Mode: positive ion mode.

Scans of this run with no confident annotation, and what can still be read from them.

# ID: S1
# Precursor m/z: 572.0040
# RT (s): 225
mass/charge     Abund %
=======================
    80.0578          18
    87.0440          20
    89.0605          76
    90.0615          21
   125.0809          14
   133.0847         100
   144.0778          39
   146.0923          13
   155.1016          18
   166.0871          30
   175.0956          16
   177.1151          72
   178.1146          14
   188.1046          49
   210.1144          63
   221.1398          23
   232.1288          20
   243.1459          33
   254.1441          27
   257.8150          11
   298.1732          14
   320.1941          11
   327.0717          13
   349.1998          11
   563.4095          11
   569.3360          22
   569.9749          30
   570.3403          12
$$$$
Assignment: By mass alone: 166.0871 C9H12NO2+, 146.0923 C5H12N3O2+, 87.0440 C4H7O2+.

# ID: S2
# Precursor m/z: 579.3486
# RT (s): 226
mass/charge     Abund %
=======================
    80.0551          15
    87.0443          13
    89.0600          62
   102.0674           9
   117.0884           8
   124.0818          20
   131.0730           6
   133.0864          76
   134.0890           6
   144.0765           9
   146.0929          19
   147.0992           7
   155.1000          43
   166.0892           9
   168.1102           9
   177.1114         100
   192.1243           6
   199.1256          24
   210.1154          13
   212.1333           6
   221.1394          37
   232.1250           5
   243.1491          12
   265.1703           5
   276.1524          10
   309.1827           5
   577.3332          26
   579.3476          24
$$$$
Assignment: By mass alone: 144.0765 C5H10N3O2+, 133.0864 C6H13O3+, 89.0600 C4H9O2+, 87.0443 C4H7O2+.

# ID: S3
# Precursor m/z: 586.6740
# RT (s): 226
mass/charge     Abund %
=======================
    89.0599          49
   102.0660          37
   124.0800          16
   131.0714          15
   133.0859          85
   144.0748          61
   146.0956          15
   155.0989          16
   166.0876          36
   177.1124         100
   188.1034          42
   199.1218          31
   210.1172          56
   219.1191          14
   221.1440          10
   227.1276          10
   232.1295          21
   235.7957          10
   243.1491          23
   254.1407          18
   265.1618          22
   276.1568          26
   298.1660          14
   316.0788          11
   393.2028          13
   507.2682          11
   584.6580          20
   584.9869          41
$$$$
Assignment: By mass alone: 133.0859 C6H13O3+, 102.0660 C3H8N3O+, 89.0599 C4H9O2+.

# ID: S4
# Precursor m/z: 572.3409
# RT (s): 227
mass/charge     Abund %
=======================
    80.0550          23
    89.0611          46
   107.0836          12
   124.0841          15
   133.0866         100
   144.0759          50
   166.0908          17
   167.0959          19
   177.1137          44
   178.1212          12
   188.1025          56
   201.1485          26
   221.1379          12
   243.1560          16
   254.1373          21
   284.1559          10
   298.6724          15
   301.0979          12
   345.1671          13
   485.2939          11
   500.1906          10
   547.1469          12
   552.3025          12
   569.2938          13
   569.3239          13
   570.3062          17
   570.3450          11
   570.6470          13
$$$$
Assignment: Tentative composition C24H50N3O12+. A better scan would help confirm this.

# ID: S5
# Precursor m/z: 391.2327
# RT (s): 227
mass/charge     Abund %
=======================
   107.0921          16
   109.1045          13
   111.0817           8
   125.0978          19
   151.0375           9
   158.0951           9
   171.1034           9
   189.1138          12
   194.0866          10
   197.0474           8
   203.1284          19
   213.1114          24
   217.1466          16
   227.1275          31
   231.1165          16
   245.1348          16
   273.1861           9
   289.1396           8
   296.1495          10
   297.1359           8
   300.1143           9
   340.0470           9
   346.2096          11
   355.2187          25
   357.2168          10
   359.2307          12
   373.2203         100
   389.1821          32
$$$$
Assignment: Tentative composition C19H35O8+.

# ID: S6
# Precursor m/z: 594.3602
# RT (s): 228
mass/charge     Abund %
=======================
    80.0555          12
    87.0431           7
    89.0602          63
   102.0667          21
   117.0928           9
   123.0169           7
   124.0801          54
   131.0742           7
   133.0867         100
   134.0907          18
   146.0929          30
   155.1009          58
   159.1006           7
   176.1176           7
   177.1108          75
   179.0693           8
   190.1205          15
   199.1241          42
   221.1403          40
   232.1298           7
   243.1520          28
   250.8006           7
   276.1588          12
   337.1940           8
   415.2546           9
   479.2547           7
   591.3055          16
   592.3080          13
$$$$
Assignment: By mass alone: 133.0867 C6H13O3+, 89.0602 C4H9O2+.

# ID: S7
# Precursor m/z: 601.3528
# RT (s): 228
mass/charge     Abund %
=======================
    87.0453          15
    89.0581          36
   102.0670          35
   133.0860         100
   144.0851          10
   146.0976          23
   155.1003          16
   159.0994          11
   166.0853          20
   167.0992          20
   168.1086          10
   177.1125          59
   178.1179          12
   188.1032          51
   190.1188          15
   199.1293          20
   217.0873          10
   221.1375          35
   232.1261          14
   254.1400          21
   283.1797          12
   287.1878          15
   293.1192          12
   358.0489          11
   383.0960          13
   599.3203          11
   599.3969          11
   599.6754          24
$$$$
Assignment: By mass alone: 133.0860 C6H13O3+.

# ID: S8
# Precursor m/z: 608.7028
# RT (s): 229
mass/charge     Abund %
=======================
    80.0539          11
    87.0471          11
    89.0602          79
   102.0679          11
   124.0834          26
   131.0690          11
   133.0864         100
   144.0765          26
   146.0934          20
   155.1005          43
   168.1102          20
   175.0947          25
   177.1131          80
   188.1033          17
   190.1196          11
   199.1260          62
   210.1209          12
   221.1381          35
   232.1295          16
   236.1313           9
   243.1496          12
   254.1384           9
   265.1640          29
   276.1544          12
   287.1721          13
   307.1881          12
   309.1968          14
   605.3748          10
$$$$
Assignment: By mass alone: 144.0765 C5H10N3O2+, 133.0864 C6H13O3+, 89.0602 C4H9O2+.

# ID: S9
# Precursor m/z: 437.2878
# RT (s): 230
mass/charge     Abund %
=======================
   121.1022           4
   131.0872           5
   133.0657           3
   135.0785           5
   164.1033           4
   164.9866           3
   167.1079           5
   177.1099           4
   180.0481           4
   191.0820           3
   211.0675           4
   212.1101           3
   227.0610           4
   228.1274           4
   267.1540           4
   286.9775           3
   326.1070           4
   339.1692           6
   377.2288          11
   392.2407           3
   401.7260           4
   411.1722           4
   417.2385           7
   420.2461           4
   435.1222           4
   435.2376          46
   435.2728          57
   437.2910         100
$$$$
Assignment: Tentative composition C25H41O6+. A better scan would help confirm this.

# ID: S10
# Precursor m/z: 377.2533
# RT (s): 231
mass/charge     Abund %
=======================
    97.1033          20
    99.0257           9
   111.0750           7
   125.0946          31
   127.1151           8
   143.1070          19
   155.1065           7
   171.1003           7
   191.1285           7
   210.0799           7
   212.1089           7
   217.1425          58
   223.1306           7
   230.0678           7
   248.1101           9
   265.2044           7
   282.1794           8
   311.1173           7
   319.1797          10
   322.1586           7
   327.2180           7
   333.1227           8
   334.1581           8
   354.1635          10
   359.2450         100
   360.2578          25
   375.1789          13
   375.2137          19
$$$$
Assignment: Ion C19H37O7+, likely [M+H]+ of C19H36O7; structure open.

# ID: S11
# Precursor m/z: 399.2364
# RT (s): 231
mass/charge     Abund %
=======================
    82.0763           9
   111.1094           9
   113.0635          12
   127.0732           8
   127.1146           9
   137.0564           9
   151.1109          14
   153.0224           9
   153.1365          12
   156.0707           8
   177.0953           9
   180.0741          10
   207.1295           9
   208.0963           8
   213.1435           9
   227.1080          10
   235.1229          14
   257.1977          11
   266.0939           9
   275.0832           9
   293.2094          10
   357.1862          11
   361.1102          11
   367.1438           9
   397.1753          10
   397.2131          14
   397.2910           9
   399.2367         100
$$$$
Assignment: Tentative composition C21H35O7+. A better scan would help confirm this.

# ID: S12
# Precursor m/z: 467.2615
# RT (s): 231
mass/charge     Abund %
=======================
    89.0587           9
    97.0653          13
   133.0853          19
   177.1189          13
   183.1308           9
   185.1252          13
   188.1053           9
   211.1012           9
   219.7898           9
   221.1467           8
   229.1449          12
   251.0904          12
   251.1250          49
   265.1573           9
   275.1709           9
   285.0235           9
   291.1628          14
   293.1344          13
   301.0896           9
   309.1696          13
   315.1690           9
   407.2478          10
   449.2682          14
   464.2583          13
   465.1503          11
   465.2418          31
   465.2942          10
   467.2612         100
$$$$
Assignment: Tentative composition C23H40NaO8+. This spectrum alone may not be enough to confirm it.

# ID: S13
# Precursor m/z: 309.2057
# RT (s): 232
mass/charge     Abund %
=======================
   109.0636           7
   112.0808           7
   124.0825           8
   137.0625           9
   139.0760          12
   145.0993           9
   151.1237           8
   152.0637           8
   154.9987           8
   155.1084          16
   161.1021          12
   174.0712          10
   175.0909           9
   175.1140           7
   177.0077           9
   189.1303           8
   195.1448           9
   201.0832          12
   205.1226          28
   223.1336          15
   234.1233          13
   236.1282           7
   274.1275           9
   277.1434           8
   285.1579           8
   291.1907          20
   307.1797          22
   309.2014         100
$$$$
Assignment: The ion at 155.1084 would be the monomer if this is a proton-bound dimer. By mass alone: 151.1237 C9H15N2+, 139.0760 C8H11O2+.

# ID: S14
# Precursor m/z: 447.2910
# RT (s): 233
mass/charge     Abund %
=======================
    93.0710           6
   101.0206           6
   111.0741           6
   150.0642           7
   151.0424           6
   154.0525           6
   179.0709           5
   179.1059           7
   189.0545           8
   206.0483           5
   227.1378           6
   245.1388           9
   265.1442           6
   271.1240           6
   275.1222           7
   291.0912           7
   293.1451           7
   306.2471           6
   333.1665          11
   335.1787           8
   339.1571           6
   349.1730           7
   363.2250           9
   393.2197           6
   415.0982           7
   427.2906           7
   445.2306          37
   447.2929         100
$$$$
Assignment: Tentative composition C21H44NaO8+. This ion alone may not settle the call.

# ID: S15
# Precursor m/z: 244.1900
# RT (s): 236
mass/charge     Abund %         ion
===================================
    83.0838           6
    84.9578           4
    95.0866           5 C7H11+ (loss of C6H15NO3)
    99.0815           5
   109.1034           4
   121.1009           5 C9H13+ (loss of C4H13NO3)
   138.1277           4 C9H16N+ (loss of C4H10O3)
   140.1527           5
   143.1069           4 C8H15O2+ (loss of C5H11NO)
   156.1475           7
   163.1466           6
   172.0791           7
   180.1711          14
   181.1772           6
   183.1248           5
   191.1354           4
   198.0298           6
   198.1842           8
   199.0664           6
   201.0663           4
   208.1692          15 C13H22NO+ (loss of 2 H2O)
   209.1563          13
   224.9359           5
   226.1812         100 C13H24NO2+ (loss of H2O)
   227.1805          29
   228.0694           5
   238.0349           5
   244.1903           5 C13H26NO3+ precursor
$$$$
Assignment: Ion C13H26NO3+, likely [M+H]+ of C13H25NO3; structure open. (p = 0.71)

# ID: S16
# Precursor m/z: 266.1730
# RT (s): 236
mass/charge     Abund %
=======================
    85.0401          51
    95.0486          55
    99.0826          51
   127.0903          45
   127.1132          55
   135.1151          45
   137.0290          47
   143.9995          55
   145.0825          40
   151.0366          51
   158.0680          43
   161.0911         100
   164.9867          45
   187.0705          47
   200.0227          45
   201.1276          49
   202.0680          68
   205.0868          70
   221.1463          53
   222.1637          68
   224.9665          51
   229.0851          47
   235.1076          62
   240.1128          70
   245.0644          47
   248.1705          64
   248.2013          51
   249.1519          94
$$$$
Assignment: Ion formula C13H25NNaO3+; adduct and structure open. This ion alone may not settle the call. Some main peaks are unassigned, so the spectrum may be mixed.

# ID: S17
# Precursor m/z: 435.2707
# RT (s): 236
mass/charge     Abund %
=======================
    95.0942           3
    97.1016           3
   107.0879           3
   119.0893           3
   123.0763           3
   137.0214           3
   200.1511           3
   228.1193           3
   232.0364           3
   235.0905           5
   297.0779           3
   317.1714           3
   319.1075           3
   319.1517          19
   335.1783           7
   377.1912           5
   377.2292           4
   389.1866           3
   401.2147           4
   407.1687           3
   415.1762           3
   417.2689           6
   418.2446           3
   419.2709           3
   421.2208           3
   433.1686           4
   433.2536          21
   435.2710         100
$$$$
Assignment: Tentative composition C23H40NaO6+. A better scan would help confirm this.

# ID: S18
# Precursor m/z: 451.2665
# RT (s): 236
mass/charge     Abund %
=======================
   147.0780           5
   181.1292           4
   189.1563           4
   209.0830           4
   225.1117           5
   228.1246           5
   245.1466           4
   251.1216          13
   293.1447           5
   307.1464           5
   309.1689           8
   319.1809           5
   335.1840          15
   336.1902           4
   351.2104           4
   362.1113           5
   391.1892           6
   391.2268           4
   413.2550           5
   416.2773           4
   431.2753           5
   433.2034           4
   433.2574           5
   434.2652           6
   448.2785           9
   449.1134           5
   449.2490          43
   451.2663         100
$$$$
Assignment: Tentative composition C23H40NaO7+.

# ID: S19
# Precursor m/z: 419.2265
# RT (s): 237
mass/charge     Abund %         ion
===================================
    83.0858          12    C6H11+
    97.1020           4    C7H13+
   111.0796          11   C7H11O+
   125.0944          10
   139.0768           4
   157.0855          22  C8H13O3+
   167.0700           6  C9H11O3+
   171.1051          12
   213.1129          54 C11H17O4+
   214.1142           4
   227.1274          57 C12H19O4+ (loss of C8H16O5)
   228.1334           5
   229.0830           5
   231.0739           4
   231.1225          25 C11H19O5+ (loss of C9H16O4)
   232.1364           4
   235.0917           5
   245.1373          34
   381.2978           4
   383.2073          19 C20H31O7+ (loss of 2 H2O)
   398.1898           5
   399.2329           4
   401.2159         100 C20H33O8+ (loss of H2O)
   402.2209          17
   403.2222           5
   417.2026           6
   417.2293           6
   417.2712           5
$$$$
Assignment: Tentative composition C20H35O9+.
